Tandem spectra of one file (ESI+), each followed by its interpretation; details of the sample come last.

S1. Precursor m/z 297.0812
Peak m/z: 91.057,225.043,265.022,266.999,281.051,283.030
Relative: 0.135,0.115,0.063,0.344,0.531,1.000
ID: Reads as iron adduct ion (FeC10H25O4S+). (p = 0.68). Eluted at 389 s.

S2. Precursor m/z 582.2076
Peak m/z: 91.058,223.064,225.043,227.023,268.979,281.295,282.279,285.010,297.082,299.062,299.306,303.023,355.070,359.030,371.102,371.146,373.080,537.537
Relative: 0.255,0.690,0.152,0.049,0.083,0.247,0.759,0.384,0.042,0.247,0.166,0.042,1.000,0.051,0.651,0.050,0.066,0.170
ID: Reads as siloxane background ion. (p = 0.95). Eluted at 390 s.

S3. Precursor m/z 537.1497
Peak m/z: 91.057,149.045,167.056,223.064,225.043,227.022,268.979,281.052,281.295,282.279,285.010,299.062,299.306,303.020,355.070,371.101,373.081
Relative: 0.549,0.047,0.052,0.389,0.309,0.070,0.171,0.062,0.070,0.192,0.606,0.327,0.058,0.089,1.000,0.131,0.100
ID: Reads as siloxane background ion. (p = 0.95). Eluted at 390 s.

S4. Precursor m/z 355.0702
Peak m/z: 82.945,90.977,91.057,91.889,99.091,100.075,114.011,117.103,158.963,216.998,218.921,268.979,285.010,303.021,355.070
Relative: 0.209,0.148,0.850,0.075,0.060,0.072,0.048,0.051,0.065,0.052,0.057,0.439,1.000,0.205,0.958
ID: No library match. Formula: undetermined. Low-mass fragments fit 117.103 C5H13N2O+, 99.091 C5H11N2+. Eluted at 390 s.

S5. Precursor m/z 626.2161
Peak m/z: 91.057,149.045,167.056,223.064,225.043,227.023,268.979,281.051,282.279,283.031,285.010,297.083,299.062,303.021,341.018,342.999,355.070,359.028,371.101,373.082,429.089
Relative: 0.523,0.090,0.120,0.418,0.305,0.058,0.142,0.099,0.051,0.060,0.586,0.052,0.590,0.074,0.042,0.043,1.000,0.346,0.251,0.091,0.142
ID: Reads as siloxane background ion. (p = 0.95). Eluted at 394 s.

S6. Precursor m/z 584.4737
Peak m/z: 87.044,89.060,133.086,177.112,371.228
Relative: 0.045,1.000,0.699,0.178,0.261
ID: Tentatively CCCCCCCCCCCCCCOCCOCCOCCOCCOCCOCCOCCOCCO or a related isomer (C30H62O9, [M+NH4]+). Likely class: Organooxygen compounds. (p = 0.60). Eluted at 398 s.
Structure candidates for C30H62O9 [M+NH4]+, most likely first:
CCCCCCCCCCCCCCOCCOCCOCCOCCOCCOCCOCCOCCO, p=0.60
other, p=0.40
Assigned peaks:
371.228 = C16H35O9+
177.112 = C8H17O4+
133.086 = C6H13O3+
89.060 = C4H9O2+
87.044 = C4H7O2+

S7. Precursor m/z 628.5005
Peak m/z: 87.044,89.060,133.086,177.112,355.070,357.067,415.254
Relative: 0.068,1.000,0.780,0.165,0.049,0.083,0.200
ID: Tentatively CCCCCCCCCCCCCCOCCOCCOCCOCCOCCOCCOCCOCCOCCO or a related isomer (C32H66O10, [M+NH4]+). Likely class: Organooxygen compounds. (p = 0.64). Eluted at 398 s.
Structure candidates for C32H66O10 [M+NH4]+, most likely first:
CCCCCCCCCCCCCCOCCOCCOCCOCCOCCOCCOCCOCCOCCO, p=0.64
other, p=0.36
Assigned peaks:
415.254 = C18H39O10+
177.112 = C8H17O4+
133.086 = C6H13O3+
89.060 = C4H9O2+
87.044 = C4H7O2+

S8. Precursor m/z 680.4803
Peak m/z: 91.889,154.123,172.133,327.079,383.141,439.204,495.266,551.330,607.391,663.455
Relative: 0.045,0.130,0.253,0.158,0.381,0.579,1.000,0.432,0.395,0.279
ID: [M+NH4]+ of C42H63O4P, probably Tris(2,4-di-tert-butylphenyl)phosphate, CC(C)(C)c1ccc(OP(=O)(Oc2ccc(C(C)(C)C)cc2C(C)(C)C)Oc2ccc(C(C)(C)C)cc2C(C)(C)C)c(C(C)(C)C)c1. (p = 0.82). Eluted at 398 s.
Structure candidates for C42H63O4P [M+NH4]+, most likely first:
Tris(2,4-di-tert-butylphenyl)phosphate, CC(C)(C)c1ccc(OP(=O)(Oc2ccc(C(C)(C)C)cc2C(C)(C)C)Oc2ccc(C(C)(C)C)cc2C(C)(C)C)c(C(C)(C)C)c1, p=0.82
other, p=0.18
Assigned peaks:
663.455 = C42H64O4P+
607.391 = C38H56O4P+
551.330 = C34H48O4P+
495.266 = C30H40O4P+
439.204 = C26H32O4P+
383.141 = C22H24O4P+
154.123 = C9H16NO+

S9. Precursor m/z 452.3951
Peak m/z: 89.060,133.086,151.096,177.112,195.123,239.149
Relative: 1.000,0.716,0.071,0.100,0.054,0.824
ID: Likely CCCCCCCCCCCCCCOCCOCCOCCOCCOCCO or a close isomer (C24H50O6, [M+NH4]+). Likely class: Organooxygen compounds. (p = 0.75). Eluted at 398 s.
Structure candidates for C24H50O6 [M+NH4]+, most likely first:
CCCCCCCCCCCCCCOCCOCCOCCOCCOCCO, p=0.75
other, p=0.25
Assigned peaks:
239.149 = C10H23O6+
195.123 = C8H19O5+
151.096 = C6H15O4+

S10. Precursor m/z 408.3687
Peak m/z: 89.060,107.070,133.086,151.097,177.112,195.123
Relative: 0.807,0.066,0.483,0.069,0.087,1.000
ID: Tentatively 2-[2-[2-(2-tetradecoxyethoxy)ethoxy]ethoxy]ethanol, CCCCCCCCCCCCCCOCCOCCOCCOCCO or a related isomer (C22H46O5, [M+NH4]+). Likely class: Organooxygen compounds. (p = 0.65). Eluted at 399 s.
Structure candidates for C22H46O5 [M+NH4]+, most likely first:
2-[2-[2-(2-tetradecoxyethoxy)ethoxy]ethoxy]ethanol, CCCCCCCCCCCCCCOCCOCCOCCOCCO, p=0.65
other, p=0.35
Assigned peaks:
195.123 = C8H19O5+
151.097 = C6H15O4+
107.070 = C4H11O3+

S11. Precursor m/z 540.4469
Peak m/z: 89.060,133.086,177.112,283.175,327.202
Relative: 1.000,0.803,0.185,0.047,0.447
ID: Tentatively CCCCCCCCCCCCCCOCCOCCOCCOCCOCCOCCOCCO or a related isomer (C28H58O8, [M+NH4]+). Likely class: Organooxygen compounds. (p = 0.61). Eluted at 399 s.
Structure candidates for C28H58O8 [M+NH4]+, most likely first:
CCCCCCCCCCCCCCOCCOCCOCCOCCOCCOCCOCCO, p=0.61
other, p=0.39
Assigned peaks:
327.202 = C14H31O8+
283.175 = C12H27O7+

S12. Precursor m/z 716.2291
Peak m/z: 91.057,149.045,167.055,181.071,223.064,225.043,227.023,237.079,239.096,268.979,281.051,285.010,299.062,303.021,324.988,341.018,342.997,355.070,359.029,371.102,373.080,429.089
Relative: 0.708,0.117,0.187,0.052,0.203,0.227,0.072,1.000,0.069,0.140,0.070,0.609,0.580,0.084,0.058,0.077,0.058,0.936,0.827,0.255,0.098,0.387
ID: Reads as siloxane background ion. (p = 0.95). Eluted at 400 s.

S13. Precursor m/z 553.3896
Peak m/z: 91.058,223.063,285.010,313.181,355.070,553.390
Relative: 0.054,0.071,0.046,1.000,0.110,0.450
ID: Tentative composition C30H58NaO5S+. (p = 0.71). Eluted at 400 s.
Structure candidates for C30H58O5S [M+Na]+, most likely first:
Didodecyl 3,3'-sulphinylbispropionate, CCCCCCCCCCCCOC(=O)CC[S+]([O-])CCC(=O)OCCCCCCCCCCCC, p=0.37
other, p=0.63
Assigned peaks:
553.390 = C30H58NaO5S+ (precursor)
313.181 = C15H30NaO3S+
223.063 = C8H15O5S+
91.058 = C4H11S+

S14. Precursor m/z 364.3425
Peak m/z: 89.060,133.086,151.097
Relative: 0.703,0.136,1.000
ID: Tentatively 2-[2-(2-tetradecoxyethoxy)ethoxy]ethanol, CCCCCCCCCCCCCCOCCOCCOCCO or a related isomer (C20H42O4, [M+NH4]+). (p = 0.59). Eluted at 401 s.
Structure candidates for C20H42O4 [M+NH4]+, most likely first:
2-[2-(2-tetradecoxyethoxy)ethoxy]ethanol, CCCCCCCCCCCCCCOCCOCCOCCO, p=0.59
other, p=0.41
Assigned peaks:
151.097 = C6H15O4+

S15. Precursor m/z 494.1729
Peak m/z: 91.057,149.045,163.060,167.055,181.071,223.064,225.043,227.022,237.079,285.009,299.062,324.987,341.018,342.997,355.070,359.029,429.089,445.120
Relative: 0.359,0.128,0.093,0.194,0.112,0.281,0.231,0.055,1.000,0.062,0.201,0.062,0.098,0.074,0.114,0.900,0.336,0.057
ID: Reads as siloxane background ion. (p = 0.95). Eluted at 401 s.

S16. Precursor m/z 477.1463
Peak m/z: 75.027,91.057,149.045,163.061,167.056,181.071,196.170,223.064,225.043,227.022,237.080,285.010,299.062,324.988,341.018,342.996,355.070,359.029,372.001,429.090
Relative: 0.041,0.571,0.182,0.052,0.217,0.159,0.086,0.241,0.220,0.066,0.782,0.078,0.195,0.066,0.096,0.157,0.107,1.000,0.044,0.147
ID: Reads as siloxane background ion. (p = 0.95). Eluted at 401 s.

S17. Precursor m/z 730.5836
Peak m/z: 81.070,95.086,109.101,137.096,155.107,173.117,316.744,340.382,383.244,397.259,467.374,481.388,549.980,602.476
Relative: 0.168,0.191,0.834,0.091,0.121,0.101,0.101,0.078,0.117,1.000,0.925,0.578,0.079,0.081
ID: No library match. Tentative formulas, best first: C41H80NO9+ 0.73. If right, neutral C41H79NO9, [M+H]+. If C41H80NO9+: fragment formulas: 481.388 C29H53O5+, 467.374 C28H51O5+, 397.259 C22H37O6+, 383.244 C21H35O6+, 173.117 C9H17O3+, 155.107 C9H15O2+, 137.096 C9H13O+, 109.101 C8H13+, 95.086 C7H11+, 81.070 C6H9+. Eluted at 405 s.

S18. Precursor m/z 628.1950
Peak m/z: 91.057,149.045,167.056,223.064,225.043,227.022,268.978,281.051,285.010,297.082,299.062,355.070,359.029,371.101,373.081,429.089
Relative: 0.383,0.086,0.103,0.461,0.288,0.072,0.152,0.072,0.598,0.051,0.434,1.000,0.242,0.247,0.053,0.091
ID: Reads as siloxane background ion. (p = 0.95). Eluted at 410 s.

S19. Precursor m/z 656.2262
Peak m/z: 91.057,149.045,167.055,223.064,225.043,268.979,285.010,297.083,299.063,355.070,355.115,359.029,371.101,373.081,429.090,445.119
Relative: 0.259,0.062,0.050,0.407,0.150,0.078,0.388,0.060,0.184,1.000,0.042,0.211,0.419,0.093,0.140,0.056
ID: Reads as siloxane background ion. (p = 0.95). Eluted at 411 s.

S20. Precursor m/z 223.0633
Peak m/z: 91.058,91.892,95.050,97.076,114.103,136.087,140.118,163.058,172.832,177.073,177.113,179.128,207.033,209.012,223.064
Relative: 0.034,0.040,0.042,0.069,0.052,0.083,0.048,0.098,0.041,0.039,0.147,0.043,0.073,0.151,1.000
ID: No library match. Formula: undetermined. Low-mass fragments fit 97.076 C5H9N2+, 95.050 C6H7O+. Eluted at 411 s.

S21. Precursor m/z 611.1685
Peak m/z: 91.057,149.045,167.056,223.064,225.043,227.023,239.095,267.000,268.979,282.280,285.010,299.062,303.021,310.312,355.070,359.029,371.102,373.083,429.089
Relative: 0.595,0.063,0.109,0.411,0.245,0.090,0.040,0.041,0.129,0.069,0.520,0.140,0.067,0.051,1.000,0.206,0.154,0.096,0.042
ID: Reads as siloxane background ion. (p = 0.95). Eluted at 411 s.

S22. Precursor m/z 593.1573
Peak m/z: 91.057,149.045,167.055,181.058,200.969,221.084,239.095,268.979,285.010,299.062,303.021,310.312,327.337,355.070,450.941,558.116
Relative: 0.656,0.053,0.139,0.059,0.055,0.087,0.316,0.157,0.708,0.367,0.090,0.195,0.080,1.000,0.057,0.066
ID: Reads as siloxane background ion. (p = 0.95). Eluted at 411 s.

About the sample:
MS platform: Q Exactive
Study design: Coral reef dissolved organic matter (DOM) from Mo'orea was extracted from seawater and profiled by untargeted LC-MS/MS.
Method: Q Exactive LC-MS/MS, PPL extract
Run type: blank
Dataset: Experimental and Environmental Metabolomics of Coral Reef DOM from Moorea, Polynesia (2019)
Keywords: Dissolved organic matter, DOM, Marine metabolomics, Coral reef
